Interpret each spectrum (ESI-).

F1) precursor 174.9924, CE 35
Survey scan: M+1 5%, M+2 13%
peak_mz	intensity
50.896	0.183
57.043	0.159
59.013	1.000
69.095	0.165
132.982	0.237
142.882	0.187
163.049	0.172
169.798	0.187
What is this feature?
Losses from the precursor: C2H2O to 132.982. Retention 808 s.

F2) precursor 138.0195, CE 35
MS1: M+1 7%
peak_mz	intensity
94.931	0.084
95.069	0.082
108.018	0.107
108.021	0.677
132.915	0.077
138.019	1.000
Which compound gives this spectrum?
Ion C6H4NO3-, likely [M-H]- of C6H5NO3; structure open. Retention 808 s.

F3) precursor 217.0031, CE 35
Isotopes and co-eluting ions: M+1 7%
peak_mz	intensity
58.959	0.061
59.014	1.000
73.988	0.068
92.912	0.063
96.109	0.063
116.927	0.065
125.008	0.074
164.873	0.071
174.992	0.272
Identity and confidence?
Losses from the precursor: C2H2O to 174.992. Formula candidates: C4H11O6P2-, score 0.58. Top candidate: [M-H]- of C4H12O6P2. Assuming C4H11O6P2-: fragments: 174.992 C2H9O5P2-, 59.014 C2H3O2-. Retention 809 s.

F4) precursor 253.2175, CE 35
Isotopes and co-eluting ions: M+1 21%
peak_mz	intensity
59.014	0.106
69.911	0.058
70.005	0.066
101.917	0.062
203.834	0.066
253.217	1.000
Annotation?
Ion formula probably C16H29O2-. Retention 809 s.

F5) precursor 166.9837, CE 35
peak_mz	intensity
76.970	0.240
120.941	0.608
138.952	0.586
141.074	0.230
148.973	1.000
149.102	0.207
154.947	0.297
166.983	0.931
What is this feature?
Likely inorganic or metal-containing ion. Retention 809 s.

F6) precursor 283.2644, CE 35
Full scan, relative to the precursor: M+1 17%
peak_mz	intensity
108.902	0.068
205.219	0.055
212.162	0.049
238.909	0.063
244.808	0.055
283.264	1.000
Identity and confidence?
Ion formula probably C18H35O2-. Retention 809 s.

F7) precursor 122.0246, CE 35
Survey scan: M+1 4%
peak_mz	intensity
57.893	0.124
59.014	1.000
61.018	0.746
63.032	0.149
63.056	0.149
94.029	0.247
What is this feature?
Ion C6H4NO2-, likely [M-H]- of C6H5NO2; structure open. Retention 809 s.

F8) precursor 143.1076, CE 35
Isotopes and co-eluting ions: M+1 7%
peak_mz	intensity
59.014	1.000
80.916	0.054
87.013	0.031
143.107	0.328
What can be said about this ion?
Ion C8H15O2-, likely [M-H]- of C8H16O2; structure open. Retention 810 s.
Candidates for C8H16O2 [M-H]-, with the chance of each: octanoate, CCCCCCCC(=O)O 8%; Hexyl acetate, CCCCCCOC(C)=O 8%; 5,5-dimethylhexanoic acid, CC(C)(C)CCCC(=O)O 3%; 3,5-dimethylhexanoic acid, CC(C)CC(C)CC(=O)O 3%; none of these 78%
Peak formulas, by exact mass: m/z 143.107 C8H15O2- (precursor); m/z 59.014 C2H3O2- loss of C6H12

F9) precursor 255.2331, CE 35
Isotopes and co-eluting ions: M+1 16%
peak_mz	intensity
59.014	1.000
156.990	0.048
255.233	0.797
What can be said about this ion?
Ion C16H31O2-, likely [M-H]- of C16H32O2; structure open. Retention 810 s.
Candidates for C16H32O2 [M-H]-, with the chance of each: Palmitic acid, CCCCCCCCCCCCCCCC(=O)O 35%; Tetradecyl acetate, CCCCCCCCCCCCCCOC(C)=O 11%; none of these 54%
Peak formulas, by exact mass: m/z 255.233 C16H31O2- (precursor); m/z 59.014 C2H3O2-

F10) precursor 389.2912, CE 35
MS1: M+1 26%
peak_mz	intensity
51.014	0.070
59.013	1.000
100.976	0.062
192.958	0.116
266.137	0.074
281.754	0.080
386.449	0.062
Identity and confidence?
Ion formula probably C21H41O6-. Retention 811 s.
Peak formulas, by exact mass: m/z 59.013 C2H3O2-

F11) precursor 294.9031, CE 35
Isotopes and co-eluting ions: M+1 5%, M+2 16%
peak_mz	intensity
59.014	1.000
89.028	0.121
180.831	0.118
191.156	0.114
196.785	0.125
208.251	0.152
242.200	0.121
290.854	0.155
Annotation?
Likely salt cluster ion: C4H6O8ClK2-. A better scan would help confirm this. Retention 811 s.

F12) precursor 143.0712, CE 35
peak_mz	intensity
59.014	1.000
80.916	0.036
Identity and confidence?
Ion C7H11O3-, likely [M-H]- of C7H12O3; structure open. The spectrum may be mixed. Retention 812 s.
Peak formulas, by exact mass: m/z 59.014 C2H3O2- loss of C5H8O

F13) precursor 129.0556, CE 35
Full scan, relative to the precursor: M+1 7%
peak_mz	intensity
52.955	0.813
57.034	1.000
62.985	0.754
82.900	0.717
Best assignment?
Composition C6H9O3-; not identified further. Some main peaks are unassigned, so the spectrum may be mixed. Retention 812 s.

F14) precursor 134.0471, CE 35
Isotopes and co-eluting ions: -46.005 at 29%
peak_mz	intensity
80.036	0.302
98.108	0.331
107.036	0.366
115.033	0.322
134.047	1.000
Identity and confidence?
Composition C5H4N5-; not identified further. Retention 812 s.

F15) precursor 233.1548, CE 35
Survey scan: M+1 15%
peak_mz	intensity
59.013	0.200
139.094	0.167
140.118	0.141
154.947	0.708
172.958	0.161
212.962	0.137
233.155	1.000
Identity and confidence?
Ion formula probably C15H21O2-. A better scan would help confirm this. Some main peaks are unassigned, so the spectrum may be mixed. Retention 813 s.

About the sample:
Organism: Vibrio cholerae
Instrument: Thermo Fusion Orbitrap
Study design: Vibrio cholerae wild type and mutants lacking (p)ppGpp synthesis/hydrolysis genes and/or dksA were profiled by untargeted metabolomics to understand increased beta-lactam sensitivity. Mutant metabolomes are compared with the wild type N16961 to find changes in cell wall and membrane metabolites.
Method: hilic neg
Strain: N16961 background
Material: bacterial cells
This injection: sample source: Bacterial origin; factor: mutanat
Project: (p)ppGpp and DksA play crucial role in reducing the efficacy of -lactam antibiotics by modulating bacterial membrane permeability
